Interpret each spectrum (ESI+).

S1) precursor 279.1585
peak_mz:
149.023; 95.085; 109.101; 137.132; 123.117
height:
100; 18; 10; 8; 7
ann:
C8H5O3+; C7H11+; C8H13+; C10H17+; C9H15+
What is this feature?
C16H23O4+; most likely C16H22O4 as [M+H]+. No structure assigned. Likely class: Benzene and substituted derivatives. Estimated probability 0.95. tR 500 s.
Possible structures for C16H22O4 [M+H]+ (probability): Dibutyl phthalate, CCCCOC(=O)c1ccccc1C(=O)OCCCC: 0.30 | Diisobutyl phthalate, CC(C)COC(=O)c1ccccc1C(=O)OCC(C)C: 0.07 | MEHP, CCCCC(CC)COC(=O)c1ccccc1C(=O)O: 0.05 | something else: 0.58

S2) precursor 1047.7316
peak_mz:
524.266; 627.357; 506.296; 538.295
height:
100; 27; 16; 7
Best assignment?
Ion formula probably C52H109N2O14P2+. Much of the strong signal is not assigned to this ion. tR 545 s.

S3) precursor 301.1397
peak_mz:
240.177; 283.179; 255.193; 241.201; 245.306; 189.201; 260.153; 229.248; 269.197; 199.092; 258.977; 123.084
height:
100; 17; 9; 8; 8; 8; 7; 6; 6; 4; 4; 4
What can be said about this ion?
Ion formula probably C16H22NaO4+. This scan alone may not settle the call. tR 558 s.

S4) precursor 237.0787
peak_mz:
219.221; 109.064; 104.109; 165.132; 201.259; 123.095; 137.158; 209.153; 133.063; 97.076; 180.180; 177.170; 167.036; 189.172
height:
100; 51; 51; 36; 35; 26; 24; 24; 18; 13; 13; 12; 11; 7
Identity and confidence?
Small ions: 109.064 C7H9O+, 97.076 C5H9N2+. No formula scored well. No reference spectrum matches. tR 502 s.

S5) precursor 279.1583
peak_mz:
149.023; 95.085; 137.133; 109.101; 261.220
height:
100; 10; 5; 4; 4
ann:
C8H5O3+; C7H11+; C10H17+; C8H13+; -
Which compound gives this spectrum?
C16H23O4+; most likely C16H22O4 as [M+H]+. No structure assigned. Estimated probability 0.99. tR 519 s.
Possible structures for C16H22O4 [M+H]+ (probability): Dibutyl phthalate, CCCCOC(=O)c1ccccc1C(=O)OCCCC: 0.30 | Diisobutyl phthalate, CC(C)COC(=O)c1ccccc1C(=O)OCC(C)C: 0.10 | MEHP, CCCCC(CC)COC(=O)c1ccccc1C(=O)O: 0.04 | something else: 0.56

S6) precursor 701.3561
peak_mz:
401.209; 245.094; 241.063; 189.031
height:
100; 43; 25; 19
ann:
C20H34O6P+; C11H18O4P+; C11H14O4P+; C7H10O4P+
What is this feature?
Ion formula probably C35H59O10P2+. Estimated probability 0.75. tR 508 s.

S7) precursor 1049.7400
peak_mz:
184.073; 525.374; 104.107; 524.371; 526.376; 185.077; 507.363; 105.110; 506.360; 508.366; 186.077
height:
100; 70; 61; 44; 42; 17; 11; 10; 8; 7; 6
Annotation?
Ion formula probably C52H109N2O14P2+. What was isolated is the M+2 isotope of that ion. tR 547 s.

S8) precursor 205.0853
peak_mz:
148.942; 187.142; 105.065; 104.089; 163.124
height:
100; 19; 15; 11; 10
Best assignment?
Ion formula probably C12H13O3+. This scan alone may not settle the call. Much of the strong signal is not assigned to this ion. tR 560 s.

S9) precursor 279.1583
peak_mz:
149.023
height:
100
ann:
C8H5O3+
Which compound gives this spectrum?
Tentatively Dibutyl phthalate, CCCCOC(=O)c1ccccc1C(=O)OCCCC or a related isomer (C16H22O4, [M+H]+). Estimated probability 0.52. tR 553 s.
Possible structures for C16H22O4 [M+H]+ (probability): Dibutyl phthalate, CCCCOC(=O)c1ccccc1C(=O)OCCCC: 0.52 | Diisobutyl phthalate, CC(C)COC(=O)c1ccccc1C(=O)OCC(C)C: 0.07 | MEHP, CCCCC(CC)COC(=O)c1ccccc1C(=O)O: 0.05 | something else: 0.36

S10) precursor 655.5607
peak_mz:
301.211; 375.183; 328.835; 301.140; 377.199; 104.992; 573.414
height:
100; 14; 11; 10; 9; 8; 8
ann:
C15H29N2O4+; -; -; -; -; -; -
What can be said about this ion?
Ion formula probably C38H75N2O6+. This scan alone may not settle the call. Estimated probability 0.74. tR 524 s.

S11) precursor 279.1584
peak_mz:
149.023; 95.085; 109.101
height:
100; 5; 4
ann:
C8H5O3+; C7H11+; C8H13+
What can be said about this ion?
Tentatively Dibutyl phthalate, CCCCOC(=O)c1ccccc1C(=O)OCCCC or a related isomer (C16H22O4, [M+H]+). Likely class: Benzene and substituted derivatives. Estimated probability 0.52. tR 532 s.
Possible structures for C16H22O4 [M+H]+ (probability): Dibutyl phthalate, CCCCOC(=O)c1ccccc1C(=O)OCCCC: 0.52 | Diisobutyl phthalate, CC(C)COC(=O)c1ccccc1C(=O)OCC(C)C: 0.07 | MEHP, CCCCC(CC)COC(=O)c1ccccc1C(=O)O: 0.05 | something else: 0.36

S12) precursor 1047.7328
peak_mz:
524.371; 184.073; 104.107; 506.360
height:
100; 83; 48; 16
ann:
-; C5H15NO4P+; C5H14NO+; C26H53NO6P+
What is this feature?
The ion is C52H109N2O14P2+. Estimated probability 0.99. tR 554 s.

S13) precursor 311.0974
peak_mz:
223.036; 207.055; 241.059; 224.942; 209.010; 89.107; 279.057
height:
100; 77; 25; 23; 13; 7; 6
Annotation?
Reads as siloxane background ion. This scan alone may not settle the call. Estimated probability 0.93. tR 500 s.

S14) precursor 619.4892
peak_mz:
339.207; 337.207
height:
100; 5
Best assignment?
Ion formula probably C36H68NaO6+. This scan alone may not settle the call. tR 521 s.

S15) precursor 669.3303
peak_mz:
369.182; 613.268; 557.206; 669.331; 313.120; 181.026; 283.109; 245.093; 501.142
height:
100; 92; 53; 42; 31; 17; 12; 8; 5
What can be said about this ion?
Mass differences fit C4H8 to 613.268. Ranked ion formulas (unconfirmed): C34H55O9P2+ (100% of fragment height). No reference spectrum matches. tR 537 s.

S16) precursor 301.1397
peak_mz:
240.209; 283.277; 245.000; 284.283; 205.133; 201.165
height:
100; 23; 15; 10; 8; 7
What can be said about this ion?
The ion is C16H22NaO4+. This ion alone may not settle the call. tR 522 s.

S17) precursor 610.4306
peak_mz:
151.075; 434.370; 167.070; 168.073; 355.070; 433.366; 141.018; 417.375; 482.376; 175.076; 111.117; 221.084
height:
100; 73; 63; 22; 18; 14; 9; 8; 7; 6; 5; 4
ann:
C9H11O2+; -; C9H11O3+; -; -; C28H49O3+; C6H5O4+; -; -; C11H11O2+; C8H15+; -
Annotation?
C34H60NO8+; most likely C34H56O8 as [M+NH4]+. No structure assigned. Likely class: Prenol lipids. Estimated probability 0.90. tR 571 s.
Possible structures for C34H56O8 [M+NH4]+ (probability): Cc1c(OC2OC(C(=O)O)C(O)C(O)C2O)cc2c(c1C)OC(C)(CCCC(C)CCCC(C)CCCC(C)C)CC2 (in silico): 0.14 | something else: 0.86

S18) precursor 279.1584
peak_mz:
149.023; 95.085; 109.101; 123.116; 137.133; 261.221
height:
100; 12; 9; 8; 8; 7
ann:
C8H5O3+; C7H11+; C8H13+; C9H15+; C10H17+; -
What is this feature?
C16H23O4+; most likely C16H22O4 as [M+H]+. No structure assigned. Likely class: Benzene and substituted derivatives. Estimated probability 0.95. tR 511 s.
Possible structures for C16H22O4 [M+H]+ (probability): Dibutyl phthalate, CCCCOC(=O)c1ccccc1C(=O)OCCCC: 0.30 | Diisobutyl phthalate, CC(C)COC(=O)c1ccccc1C(=O)OCC(C)C: 0.07 | MEHP, CCCCC(CC)COC(=O)c1ccccc1C(=O)O: 0.05 | something else: 0.58

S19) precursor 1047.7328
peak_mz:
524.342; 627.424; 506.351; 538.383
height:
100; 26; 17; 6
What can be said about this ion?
The ion is C52H109N2O14P2+. This scan alone may not settle the call. Much of the strong signal is not assigned to this ion. tR 554 s.

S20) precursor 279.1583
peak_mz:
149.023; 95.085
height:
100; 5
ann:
C8H5O3+; C7H11+
Annotation?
Tentatively Dibutyl phthalate, CCCCOC(=O)c1ccccc1C(=O)OCCCC or a related isomer (C16H22O4, [M+H]+). Likely class: Benzene and substituted derivatives. Estimated probability 0.52. tR 543 s.
Possible structures for C16H22O4 [M+H]+ (probability): Dibutyl phthalate, CCCCOC(=O)c1ccccc1C(=O)OCCCC: 0.52 | Diisobutyl phthalate, CC(C)COC(=O)c1ccccc1C(=O)OCC(C)C: 0.07 | MEHP, CCCCC(CC)COC(=O)c1ccccc1C(=O)O: 0.05 | something else: 0.36

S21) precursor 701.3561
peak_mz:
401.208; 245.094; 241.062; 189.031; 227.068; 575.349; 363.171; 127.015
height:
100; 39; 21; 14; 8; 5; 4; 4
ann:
C20H34O6P+; C11H18O4P+; C11H14O4P+; C7H10O4P+; C7H16O6P+; -; C20H28O4P+; C2H8O4P+
Annotation?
Ion formula probably C35H59O10P2+. Estimated probability 0.56. tR 528 s.

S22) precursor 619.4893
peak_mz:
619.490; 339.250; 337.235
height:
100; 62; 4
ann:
precursor; C18H36NaO4+; C18H34NaO4+
Identity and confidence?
Ion formula probably C36H68NaO6+. This scan alone may not settle the call. Estimated probability 0.82. tR 540 s.

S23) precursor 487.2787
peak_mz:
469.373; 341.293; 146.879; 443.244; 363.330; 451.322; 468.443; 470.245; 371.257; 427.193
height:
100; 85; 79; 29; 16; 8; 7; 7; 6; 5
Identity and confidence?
Ion formula probably C23H45NaO7P+. This scan alone may not settle the call. tR 556 s.

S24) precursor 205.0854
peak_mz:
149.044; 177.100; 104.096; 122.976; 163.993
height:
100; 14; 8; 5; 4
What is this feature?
Ion formula probably C12H13O3+. This scan alone may not settle the call. Much of the strong signal is not assigned to this ion. tR 569 s.

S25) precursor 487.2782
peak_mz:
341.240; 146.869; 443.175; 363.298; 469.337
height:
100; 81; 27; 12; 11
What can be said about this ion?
Ion formula probably C23H45NaO7P+. This scan alone may not settle the call. tR 546 s.

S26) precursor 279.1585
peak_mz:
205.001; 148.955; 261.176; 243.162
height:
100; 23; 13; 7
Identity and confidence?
The ion is C16H23O4+. This scan alone may not settle the call. Much of the strong signal is not assigned to this ion. tR 501 s.

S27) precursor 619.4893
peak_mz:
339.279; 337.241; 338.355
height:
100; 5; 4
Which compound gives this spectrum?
Ion formula probably C36H68NaO6+. This scan alone may not settle the call. Much of the strong signal is not assigned to this ion. tR 541 s.

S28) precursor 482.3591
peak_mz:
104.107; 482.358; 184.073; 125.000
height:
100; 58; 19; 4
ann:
C5H14NO+; precursor; C5H15NO4P+; C2H6O4P+
Which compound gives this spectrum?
Probably LPC O-16:0, C24H52NO6P, as [M+H]+. Estimated probability 0.83. tR 503 s.

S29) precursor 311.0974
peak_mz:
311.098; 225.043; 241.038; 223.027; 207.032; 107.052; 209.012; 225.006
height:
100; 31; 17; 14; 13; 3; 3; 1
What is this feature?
Reads as siloxane background ion. Estimated probability 0.95. tR 499 s.

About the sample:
Source: Homo sapiens
Instrument: LTQ Velos ETD
Method: LC-MS/MS lipidomics, positive mode
Clinical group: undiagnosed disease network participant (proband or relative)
Material: blood plasma
Dataset: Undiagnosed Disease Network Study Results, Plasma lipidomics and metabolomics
